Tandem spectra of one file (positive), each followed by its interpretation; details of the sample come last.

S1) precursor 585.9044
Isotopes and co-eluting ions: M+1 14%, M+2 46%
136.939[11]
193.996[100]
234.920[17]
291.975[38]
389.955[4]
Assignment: Reads as inorganic or metal-containing ion. RT = 293 s

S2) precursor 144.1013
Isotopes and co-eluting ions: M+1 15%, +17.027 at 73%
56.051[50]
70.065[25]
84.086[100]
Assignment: Best ion formula, uncertain: C7H14NO2+. RT = 282 s

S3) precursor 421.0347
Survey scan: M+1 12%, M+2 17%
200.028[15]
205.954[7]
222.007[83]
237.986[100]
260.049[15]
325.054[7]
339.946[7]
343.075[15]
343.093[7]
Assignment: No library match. Tentative formulas, best first: C12H18N2NaO9S2+ (93% of fragment height). RT = 282 s

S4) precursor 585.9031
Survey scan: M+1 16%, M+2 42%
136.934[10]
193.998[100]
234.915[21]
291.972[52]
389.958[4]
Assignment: Reads as inorganic or metal-containing ion. RT = 288 s

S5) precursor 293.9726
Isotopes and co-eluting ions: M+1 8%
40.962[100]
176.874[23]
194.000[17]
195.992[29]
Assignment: Reads as inorganic or metal-containing ion. RT = 290 s

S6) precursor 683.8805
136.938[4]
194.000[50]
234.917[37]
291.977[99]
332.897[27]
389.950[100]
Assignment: Reads as inorganic or metal-containing ion. RT = 289 s

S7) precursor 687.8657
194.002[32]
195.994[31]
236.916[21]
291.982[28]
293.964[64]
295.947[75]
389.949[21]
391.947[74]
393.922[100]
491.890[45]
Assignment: Reads as inorganic or metal-containing ion. A better scan would help confirm this. RT = 291 s

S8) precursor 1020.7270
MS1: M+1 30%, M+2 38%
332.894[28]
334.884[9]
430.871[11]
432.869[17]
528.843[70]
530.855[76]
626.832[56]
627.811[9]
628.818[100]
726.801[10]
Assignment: Probably not a sample metabolite as such: salt cluster ion, C11H6O20F15P2Na6K2+. RT = 289 s

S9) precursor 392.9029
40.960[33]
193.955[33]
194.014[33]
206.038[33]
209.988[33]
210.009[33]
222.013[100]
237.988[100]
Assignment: Reads as inorganic or metal-containing ion. A better scan would help confirm this. The spectrum may be mixed. RT = 284 s

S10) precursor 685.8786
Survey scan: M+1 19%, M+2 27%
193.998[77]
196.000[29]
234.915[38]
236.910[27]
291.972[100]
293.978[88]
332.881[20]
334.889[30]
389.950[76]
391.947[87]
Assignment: Reads as inorganic or metal-containing ion. RT = 290 s

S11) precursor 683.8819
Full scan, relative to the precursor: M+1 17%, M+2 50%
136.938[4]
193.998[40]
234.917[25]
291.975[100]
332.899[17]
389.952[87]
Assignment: Reads as inorganic or metal-containing ion. RT = 292 s

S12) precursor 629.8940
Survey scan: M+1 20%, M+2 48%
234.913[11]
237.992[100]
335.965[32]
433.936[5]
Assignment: Reads as inorganic or metal-containing ion. RT = 286 s

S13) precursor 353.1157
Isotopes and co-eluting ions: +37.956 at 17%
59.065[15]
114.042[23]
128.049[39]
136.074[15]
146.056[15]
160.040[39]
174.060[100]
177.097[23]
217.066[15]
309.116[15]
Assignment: Best ion formula, uncertain: C16H21N2O5S+. This spectrum alone may not be enough to confirm it. RT = 284 s.
Annotated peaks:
  m/z 128.049 C9H6N+
  m/z 160.040 C9H6NO2+
  m/z 174.060 C7H12NO2S+
Possible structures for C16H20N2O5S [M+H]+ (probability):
  Benzylpenicilloic acid, CC1(C)SC(C(NC(=O)Cc2ccccc2)C(=O)O)NC1C(=O)O 15%
  CC1(C)C(C(=O)O)N2C(=O)C(NC(=O)Cc3ccccc3)C2[SH]1O 6%
  other 79%

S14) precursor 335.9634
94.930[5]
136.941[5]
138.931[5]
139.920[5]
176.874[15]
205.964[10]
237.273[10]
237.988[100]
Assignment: Reads as inorganic or metal-containing ion. A better scan would help confirm this. RT = 285 s

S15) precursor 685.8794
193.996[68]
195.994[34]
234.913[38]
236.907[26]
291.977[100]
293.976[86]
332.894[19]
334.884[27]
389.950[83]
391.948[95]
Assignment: Reads as inorganic or metal-containing ion. RT = 289 s

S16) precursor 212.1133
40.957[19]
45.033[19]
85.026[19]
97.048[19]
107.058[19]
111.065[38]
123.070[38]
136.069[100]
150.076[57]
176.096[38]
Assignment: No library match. Formula: undetermined. Fragments with one fitting formula: 45.033 C2H5O+. RT = 282 s

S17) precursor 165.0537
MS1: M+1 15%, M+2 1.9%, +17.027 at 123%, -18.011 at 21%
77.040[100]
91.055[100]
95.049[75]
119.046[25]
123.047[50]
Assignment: Composition C9H9O3+; not identified further. RT = 293 s.
Annotated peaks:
  m/z 91.055 C7H7+ (C2H2O3 lost)
  m/z 95.049 C6H7O+ (C3H2O2 lost)

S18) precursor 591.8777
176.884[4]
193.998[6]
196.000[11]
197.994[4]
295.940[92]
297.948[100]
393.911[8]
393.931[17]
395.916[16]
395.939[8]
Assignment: Reads as inorganic or metal-containing ion. RT = 290 s

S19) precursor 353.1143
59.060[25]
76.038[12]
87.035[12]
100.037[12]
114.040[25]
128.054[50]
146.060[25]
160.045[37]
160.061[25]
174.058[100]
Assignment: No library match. Formula: undetermined. Fragments with one fitting formula: 76.038 C2H6NO2+, 59.060 C2H7N2+. RT = 284 s

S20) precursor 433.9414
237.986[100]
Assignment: Reads as inorganic or metal-containing ion. A better scan would help confirm this. RT = 286 s

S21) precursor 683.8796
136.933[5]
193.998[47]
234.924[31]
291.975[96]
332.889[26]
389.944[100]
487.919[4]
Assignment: Reads as inorganic or metal-containing ion. RT = 288 s

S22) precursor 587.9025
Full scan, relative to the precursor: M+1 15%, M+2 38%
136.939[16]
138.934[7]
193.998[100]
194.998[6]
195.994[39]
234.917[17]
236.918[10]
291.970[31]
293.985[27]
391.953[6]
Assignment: Reads as inorganic or metal-containing ion. RT = 290 s

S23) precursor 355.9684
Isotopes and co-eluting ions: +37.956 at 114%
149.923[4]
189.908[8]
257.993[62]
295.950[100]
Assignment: Reads as inorganic or metal-containing ion. A better scan would help confirm this. RT = 292 s

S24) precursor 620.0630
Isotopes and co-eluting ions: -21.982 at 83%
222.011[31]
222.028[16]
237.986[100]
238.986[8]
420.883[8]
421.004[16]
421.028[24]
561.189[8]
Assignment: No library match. Formula: undetermined. RT = 284 s

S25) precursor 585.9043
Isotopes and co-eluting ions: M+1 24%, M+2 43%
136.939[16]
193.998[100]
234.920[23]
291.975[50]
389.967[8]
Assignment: Reads as inorganic or metal-containing ion. RT = 289 s

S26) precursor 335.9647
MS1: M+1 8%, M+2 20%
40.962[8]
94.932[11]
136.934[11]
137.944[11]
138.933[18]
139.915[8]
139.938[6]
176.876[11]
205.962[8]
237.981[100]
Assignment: Reads as inorganic or metal-containing ion. RT = 286 s

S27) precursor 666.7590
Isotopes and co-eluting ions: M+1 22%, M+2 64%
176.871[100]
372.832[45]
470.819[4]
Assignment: Reads as inorganic or metal-containing ion. RT = 288 s

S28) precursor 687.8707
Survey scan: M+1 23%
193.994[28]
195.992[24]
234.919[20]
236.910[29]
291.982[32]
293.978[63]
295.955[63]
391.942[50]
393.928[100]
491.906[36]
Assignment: Reads as inorganic or metal-containing ion. RT = 290 s

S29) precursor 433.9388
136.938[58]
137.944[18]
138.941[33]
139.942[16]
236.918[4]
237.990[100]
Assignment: Reads as inorganic or metal-containing ion. RT = 290 s

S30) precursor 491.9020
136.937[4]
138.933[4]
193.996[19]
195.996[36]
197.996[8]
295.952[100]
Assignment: Reads as inorganic or metal-containing ion. RT = 292 s

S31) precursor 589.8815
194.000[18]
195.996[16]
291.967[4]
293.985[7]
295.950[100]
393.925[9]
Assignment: Reads as inorganic or metal-containing ion. RT = 291 s

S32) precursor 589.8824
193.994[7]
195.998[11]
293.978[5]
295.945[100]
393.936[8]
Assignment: Reads as inorganic or metal-containing ion. RT = 290 s

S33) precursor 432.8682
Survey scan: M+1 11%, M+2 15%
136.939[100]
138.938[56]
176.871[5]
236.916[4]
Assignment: Reads as inorganic or metal-containing ion. RT = 290 s

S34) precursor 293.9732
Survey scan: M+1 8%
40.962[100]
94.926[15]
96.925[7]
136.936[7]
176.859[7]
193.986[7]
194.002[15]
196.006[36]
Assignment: Reads as inorganic or metal-containing ion. RT = 291 s

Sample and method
Species: Homo sapiens
Acquired on: ABI Sciex 6600 TripleTOF
Strain: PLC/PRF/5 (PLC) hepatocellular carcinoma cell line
Genotype: circLARP2 knockout
Material: Cultured cells
This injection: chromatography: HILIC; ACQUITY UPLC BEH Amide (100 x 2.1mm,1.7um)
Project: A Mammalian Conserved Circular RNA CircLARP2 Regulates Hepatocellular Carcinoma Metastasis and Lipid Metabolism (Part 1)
